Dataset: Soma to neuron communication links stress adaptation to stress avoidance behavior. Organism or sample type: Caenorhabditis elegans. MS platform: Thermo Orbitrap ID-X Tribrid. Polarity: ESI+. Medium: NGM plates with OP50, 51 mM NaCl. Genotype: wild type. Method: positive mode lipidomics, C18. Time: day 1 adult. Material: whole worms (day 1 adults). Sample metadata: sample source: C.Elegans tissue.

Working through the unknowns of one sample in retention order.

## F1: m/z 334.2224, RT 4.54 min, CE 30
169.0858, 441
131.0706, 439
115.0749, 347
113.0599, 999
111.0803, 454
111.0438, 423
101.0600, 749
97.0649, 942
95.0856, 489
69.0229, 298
Likely formula C16H28O6 ([M+NH4]+, ion C16H32NO6+). Confidence 0.74. The spectrum may be mixed.

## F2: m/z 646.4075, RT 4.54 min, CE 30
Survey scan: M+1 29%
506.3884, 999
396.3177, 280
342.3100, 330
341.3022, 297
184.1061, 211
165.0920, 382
A weak lead: PE 28:3;O, C33H60NO9P, [M+H]+. A better scan would help confirm this. Confidence 0.71.

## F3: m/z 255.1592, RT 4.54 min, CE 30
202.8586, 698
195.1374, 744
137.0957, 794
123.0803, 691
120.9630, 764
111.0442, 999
Best ion formula, uncertain: C14H23O4+. A better scan would help confirm this. Confidence 0.88. The spectrum may be mixed.

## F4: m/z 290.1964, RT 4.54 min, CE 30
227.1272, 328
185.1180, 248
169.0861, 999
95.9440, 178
Best ion formula, uncertain: C14H28NO5+. A better scan would help confirm this. Much of the strong signal is not assigned to this ion. The spectrum may be mixed.

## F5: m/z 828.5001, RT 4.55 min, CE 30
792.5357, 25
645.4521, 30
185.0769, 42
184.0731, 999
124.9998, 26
Best ion formula, uncertain: C41H76NNaO12P+. Another ion of the same compound would help confirm this. Confidence 0.77. The spectrum may be mixed.

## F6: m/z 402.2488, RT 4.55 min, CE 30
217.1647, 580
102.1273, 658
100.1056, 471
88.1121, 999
Best ion formula, uncertain: C20H36NO7+. Another ion of the same compound would help confirm this. Confidence 0.68. The spectrum may be mixed.

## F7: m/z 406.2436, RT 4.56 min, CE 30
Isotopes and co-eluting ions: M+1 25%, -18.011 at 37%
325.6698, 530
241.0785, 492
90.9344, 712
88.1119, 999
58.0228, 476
Best ion formula, uncertain: C19H36NO8+. A better scan would help confirm this. Much of the strong signal is not assigned to this ion.

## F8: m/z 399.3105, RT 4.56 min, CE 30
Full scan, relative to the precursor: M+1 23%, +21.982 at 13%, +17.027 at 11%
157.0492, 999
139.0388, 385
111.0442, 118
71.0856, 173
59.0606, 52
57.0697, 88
Likely formula C23H42O5 ([M+H]+, ion C23H43O5+). Confidence 0.72.

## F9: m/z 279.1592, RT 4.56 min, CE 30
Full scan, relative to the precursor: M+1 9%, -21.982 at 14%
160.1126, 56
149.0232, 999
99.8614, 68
Likely formula C16H22O4 ([M+H]+, ion C16H23O4+). Class: Benzene and substituted derivatives. A better scan would help confirm this. Confidence 0.70.
Ranked candidates for C16H22O4 [M+H]+: Dibutyl phthalate, CCCCOC(=O)c1ccccc1C(=O)OCCCC (0.23); Diisobutyl phthalate, CC(C)COC(=O)c1ccccc1C(=O)OCC(C)C (0.05); not listed (0.72)

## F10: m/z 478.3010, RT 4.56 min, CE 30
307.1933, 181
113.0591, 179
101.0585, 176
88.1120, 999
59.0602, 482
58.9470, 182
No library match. Formula: undetermined. Fragments with one fitting formula: 113.0591 C6H9O2+, 88.1120 C5H14N+, 59.0602 C2H7N2+. The spectrum may be mixed.

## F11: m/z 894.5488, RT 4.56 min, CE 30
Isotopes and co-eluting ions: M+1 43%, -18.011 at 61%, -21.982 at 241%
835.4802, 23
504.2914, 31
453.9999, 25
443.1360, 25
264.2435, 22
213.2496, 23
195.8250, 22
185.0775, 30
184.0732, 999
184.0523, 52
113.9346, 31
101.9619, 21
Best ion formula, uncertain: C48H81NO12P+. Confidence 0.65.

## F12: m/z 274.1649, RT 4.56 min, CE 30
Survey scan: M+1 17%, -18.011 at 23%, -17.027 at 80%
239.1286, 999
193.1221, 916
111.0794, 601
Ion formula C13H24NO5+; adduct and structure open. A better scan would help confirm this. Confidence 0.96.
Ranked candidates for C13H20O5 [M+NH4]+: Hexylaconitic acid A, CCCCCCC(C(=O)O)=C(CC(=O)O)C(C)=O (0.07); not listed (0.93)

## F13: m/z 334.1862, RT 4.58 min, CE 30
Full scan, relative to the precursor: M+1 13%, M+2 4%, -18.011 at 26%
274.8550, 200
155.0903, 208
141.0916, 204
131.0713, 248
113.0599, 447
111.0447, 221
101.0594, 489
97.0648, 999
Ion formula C15H28NO7+; adduct and structure open. A better scan would help confirm this. Confidence 0.95.

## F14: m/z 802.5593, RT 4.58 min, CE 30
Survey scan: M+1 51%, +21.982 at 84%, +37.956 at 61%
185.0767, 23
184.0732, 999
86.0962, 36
Best ion formula, uncertain: C43H81NO10P+.

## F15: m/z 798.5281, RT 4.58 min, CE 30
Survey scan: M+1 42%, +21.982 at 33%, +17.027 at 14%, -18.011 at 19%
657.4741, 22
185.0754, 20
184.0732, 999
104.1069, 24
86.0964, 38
Likely formula C43H76NO10P ([M+H]+, ion C43H77NO10P+). Class: Glycerophospholipids. Confidence 0.87.
Ranked candidates for C43H76NO10P [M+H]+: CCCCCCCCCCCCCCC(=O)OCC(COP(=O)([O-])OCC[N+](C)(C)C)OC(=O)CCCC=CCC1C=CC(=O)C1C=CC(O)CCCCC (0.15); CCCCCCCCCCCCCCC(=O)OC(COC(=O)CCCC=CCC1C=CC(=O)C1C=CC(O)CCCCC)COP(=O)([O-])OCC[N+](C)(C)C (0.07); not listed (0.78)

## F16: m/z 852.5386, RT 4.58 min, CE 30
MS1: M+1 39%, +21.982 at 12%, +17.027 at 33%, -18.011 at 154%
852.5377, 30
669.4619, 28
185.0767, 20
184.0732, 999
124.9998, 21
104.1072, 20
Best ion formula, uncertain: C46H79NO11P+. Class: Glycerophospholipids. Confidence 0.81.

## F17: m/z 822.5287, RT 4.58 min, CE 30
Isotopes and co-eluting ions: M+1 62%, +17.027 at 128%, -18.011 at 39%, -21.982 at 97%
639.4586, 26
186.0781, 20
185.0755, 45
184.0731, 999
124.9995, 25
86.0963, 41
Best ion formula, uncertain: C45H77NO10P+.

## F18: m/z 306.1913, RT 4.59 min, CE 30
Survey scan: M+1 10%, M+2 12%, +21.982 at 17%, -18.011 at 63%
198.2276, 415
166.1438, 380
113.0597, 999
Best ion formula, uncertain: C14H28NO6+. A better scan would help confirm this. Confidence 0.83.

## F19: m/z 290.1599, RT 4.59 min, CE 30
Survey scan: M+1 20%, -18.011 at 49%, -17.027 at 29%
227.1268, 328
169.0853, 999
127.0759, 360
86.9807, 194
Best ion formula, uncertain: C13H24NO6+. Confidence 0.87.

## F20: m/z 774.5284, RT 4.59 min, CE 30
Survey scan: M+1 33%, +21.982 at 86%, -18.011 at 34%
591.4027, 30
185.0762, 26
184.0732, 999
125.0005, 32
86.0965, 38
A weak lead: PS 35:2, C41H76NO10P, [M+H]+. A better scan would help confirm this. Confidence 0.67.

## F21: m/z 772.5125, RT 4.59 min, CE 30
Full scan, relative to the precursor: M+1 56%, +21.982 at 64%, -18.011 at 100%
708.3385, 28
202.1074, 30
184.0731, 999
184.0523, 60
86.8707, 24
Probably PS 35:3, C41H74NO10P, as [M+H]+. Confidence 0.72.

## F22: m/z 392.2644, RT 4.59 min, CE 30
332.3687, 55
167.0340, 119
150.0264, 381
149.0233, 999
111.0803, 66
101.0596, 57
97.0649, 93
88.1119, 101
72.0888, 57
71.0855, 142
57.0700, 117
Best ion formula, uncertain: C19H38NO7+. Another ion of the same compound would help confirm this. Confidence 0.73. The spectrum may be mixed.

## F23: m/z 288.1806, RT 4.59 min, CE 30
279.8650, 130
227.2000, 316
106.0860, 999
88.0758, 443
Ion formula C14H26NO5+; adduct and structure open. A better scan would help confirm this. Confidence 0.95. The spectrum may be mixed.
Ranked candidates for C14H25NO5 [M+H]+: O=C(O)CC1(CC(=O)N(CCO)CCO)CCCCC1 (0.28); not listed (0.72)

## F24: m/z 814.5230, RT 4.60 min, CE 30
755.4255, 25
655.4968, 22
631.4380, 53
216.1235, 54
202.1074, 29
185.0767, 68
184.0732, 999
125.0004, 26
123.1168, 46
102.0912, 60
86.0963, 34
Best ion formula, uncertain: C43H77NO11P+. Confidence 0.68. The spectrum may be mixed.

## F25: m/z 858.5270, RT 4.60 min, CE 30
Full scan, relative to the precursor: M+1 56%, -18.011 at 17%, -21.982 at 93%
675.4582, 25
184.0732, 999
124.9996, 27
Best ion formula, uncertain: C46H78NNaO10P+. Another ion of the same compound would help confirm this. Confidence 0.53.

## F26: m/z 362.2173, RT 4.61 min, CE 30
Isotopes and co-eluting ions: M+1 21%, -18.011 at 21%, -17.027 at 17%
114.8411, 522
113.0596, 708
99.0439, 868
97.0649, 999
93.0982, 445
Best ion formula, uncertain: C17H32NO7+. Confidence 0.64.
Ranked candidates for C17H28O7 [M+NH4]+: [6-oxo-6-(2-prop-2-enoyloxyethoxy)hexyl] 6-hydroxyhexanoate, C=CC(=O)OCCOC(=O)CCCCCOC(=O)CCCCCO (0.26); not listed (0.74)

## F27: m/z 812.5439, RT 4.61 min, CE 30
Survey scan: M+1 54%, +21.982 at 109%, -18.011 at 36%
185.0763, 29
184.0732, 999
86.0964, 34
Best ion formula, uncertain: C44H79NO10P+. Class: Glycerophospholipids. Confidence 0.70.

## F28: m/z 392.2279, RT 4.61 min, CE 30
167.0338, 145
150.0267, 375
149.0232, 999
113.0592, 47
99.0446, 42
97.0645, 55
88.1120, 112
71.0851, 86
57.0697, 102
Best ion formula, uncertain: C18H34NO8+. Another ion of the same compound would help confirm this. Confidence 0.74. The spectrum may be mixed.

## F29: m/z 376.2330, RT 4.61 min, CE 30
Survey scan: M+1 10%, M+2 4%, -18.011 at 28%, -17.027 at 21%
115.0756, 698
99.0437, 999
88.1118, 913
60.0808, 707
Best ion formula, uncertain: C18H34NO7+. A better scan would help confirm this. Confidence 0.85.
